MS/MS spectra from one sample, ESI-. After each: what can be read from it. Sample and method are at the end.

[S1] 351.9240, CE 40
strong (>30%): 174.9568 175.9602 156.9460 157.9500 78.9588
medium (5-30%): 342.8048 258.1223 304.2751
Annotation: Reads as inorganic or metal-containing ion. Retention time: 11.7 min.

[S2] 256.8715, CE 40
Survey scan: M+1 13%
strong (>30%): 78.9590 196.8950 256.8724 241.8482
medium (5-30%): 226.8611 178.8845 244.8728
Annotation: Reads as inorganic or metal-containing ion. Retention time: 11.6 min.

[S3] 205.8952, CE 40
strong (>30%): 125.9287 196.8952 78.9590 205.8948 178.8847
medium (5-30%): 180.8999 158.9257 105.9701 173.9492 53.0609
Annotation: Reads as inorganic or metal-containing ion. Retention time: 11.8 min.

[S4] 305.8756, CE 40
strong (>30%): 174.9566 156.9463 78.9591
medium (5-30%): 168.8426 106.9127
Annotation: Reads as inorganic or metal-containing ion. Retention time: 11.6 min.

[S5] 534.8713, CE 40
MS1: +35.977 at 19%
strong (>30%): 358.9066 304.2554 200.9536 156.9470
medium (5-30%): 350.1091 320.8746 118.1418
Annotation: Reads as inorganic or metal-containing ion. Retention time: 11.7 min.

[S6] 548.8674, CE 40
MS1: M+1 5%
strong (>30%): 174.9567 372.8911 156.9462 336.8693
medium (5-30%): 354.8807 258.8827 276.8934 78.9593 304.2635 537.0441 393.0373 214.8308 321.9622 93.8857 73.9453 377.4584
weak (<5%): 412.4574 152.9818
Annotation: Reads as inorganic or metal-containing ion. Retention time: 11.9 min.

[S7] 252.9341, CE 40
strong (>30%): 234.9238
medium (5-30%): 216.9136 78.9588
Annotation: Reads as inorganic or metal-containing ion. Retention time: 11.6 min.

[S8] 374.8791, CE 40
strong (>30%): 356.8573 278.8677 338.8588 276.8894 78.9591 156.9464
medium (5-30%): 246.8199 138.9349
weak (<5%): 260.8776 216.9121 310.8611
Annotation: Reads as inorganic or metal-containing ion. The spectrum may be mixed. Retention time: 11.9 min.

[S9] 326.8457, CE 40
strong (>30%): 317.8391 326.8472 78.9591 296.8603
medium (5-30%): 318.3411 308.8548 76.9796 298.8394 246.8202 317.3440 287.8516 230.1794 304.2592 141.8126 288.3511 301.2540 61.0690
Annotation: Reads as inorganic or metal-containing ion. The spectrum may be mixed. Retention time: 11.8 min.

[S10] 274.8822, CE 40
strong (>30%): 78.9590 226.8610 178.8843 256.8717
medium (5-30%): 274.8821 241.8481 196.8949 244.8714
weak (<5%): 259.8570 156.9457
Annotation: Reads as inorganic or metal-containing ion. Retention time: 11.7 min.

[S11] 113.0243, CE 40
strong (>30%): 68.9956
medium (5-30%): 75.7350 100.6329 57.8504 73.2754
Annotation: Ion formula probably C5H5O3-. This scan alone may not settle the call. Much of the strong signal is not assigned to this ion. The spectrum may be mixed. Retention time: 12.0 min.

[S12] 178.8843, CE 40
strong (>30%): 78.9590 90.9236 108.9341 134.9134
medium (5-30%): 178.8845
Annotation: Reads as inorganic or metal-containing ion. The spectrum may be mixed. Retention time: 11.7 min.

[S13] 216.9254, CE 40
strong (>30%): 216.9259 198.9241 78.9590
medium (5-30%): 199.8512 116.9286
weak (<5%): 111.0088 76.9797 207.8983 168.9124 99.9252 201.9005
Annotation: Reads as inorganic or metal-containing ion. The spectrum may be mixed. Retention time: 11.6 min.

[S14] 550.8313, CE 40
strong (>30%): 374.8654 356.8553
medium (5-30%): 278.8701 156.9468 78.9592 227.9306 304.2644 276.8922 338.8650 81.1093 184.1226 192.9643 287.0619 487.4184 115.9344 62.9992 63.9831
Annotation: Reads as inorganic or metal-containing ion. Retention time: 11.9 min.

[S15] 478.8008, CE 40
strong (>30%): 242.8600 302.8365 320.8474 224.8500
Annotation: Reads as inorganic or metal-containing ion. Retention time: 12.0 min.

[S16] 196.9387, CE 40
strong (>30%): 78.9590 [O3P- metaphosphate]
medium (5-30%): 196.9411 116.9286 178.8830
Annotation: Likely Medronic acid, O=P(O)(O)CP(=O)(O)O (CH6O6P2, [M+Na-2H]-). Another ion of the same compound would help confirm this. Retention time: 11.9 min.

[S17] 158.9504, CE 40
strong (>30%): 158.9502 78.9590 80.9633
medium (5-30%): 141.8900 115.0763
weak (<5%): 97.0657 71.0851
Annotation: Reads as inorganic or metal-containing ion. The spectrum may be mixed. Retention time: 11.9 min.

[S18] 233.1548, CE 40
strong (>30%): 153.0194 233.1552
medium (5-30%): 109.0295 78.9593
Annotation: C15H21O2-; most likely C15H22O2 as [M-H]-. No structure assigned. Much of the strong signal is not assigned to this ion. The spectrum may be mixed. Retention time: 11.8 min.

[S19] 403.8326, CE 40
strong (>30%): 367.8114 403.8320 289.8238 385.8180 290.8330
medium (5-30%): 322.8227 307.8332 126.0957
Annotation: Reads as inorganic or metal-containing ion. Retention time: 11.7 min.

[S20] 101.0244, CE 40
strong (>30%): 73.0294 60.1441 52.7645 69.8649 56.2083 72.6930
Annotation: Ion formula probably C4H5O3-. This scan alone may not settle the call. The spectrum may be mixed. Retention time: 11.6 min.

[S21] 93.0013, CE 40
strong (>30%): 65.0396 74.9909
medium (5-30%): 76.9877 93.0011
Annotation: Ion formula probably C2H5O2S-. Another ion of the same compound would help confirm this. The spectrum may be mixed. Retention time: 11.8 min.

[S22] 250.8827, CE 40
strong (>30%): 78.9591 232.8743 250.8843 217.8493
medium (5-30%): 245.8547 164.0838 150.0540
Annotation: Reads as inorganic or metal-containing ion. Retention time: 11.8 min.

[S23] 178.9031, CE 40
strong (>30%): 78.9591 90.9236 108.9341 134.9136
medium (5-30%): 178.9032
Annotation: Reads as inorganic or metal-containing ion. Retention time: 11.6 min.

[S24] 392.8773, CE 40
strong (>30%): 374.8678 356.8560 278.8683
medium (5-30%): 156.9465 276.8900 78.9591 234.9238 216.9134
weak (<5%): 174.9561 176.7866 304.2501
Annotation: Reads as inorganic or metal-containing ion. Retention time: 11.9 min.

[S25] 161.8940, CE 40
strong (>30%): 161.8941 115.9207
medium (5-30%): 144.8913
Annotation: Reads as inorganic or metal-containing ion. Retention time: 11.9 min.

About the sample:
Acquired on: Thermo Q Exactive HF-X Orbitrap
Method: negative ion data-dependent MS/MS
Run type: pooled QC
This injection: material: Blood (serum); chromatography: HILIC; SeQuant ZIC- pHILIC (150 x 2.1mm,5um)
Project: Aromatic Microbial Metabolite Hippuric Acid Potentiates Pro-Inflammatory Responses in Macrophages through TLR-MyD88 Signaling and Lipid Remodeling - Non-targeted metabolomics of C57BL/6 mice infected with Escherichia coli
